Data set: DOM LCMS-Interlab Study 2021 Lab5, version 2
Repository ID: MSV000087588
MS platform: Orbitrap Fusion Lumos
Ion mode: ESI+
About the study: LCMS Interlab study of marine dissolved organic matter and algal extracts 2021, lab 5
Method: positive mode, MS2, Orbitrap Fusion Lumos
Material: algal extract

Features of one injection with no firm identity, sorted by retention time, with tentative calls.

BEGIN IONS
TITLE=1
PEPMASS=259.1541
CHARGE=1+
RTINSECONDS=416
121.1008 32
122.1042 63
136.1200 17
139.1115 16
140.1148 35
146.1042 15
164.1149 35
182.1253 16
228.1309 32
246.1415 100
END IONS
Composition C13H23O5+; not identified further. A better scan would help confirm this. Much of the strong signal is not assigned to this ion.

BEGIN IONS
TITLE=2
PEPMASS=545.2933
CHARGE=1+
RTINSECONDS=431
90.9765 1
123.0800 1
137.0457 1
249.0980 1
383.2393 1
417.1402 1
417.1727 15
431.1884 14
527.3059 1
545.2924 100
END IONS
Unknown.

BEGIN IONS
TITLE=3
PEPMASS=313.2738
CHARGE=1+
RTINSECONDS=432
69.0695 11 C5H9+
71.0851 35 C5H11+
81.0695 16 C6H9+
83.0851 14 C6H11+
85.1007 20 C6H13+
95.0851 24 C7H11+
97.1008 8 C7H13+
109.1008 17 C8H13+
257.2472 9 C16H33O2+ (C3H4O lost)
313.2731 100 precursor
END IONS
A weak lead: MG 16:0, C19H38O4, [M+H-H2O]+.
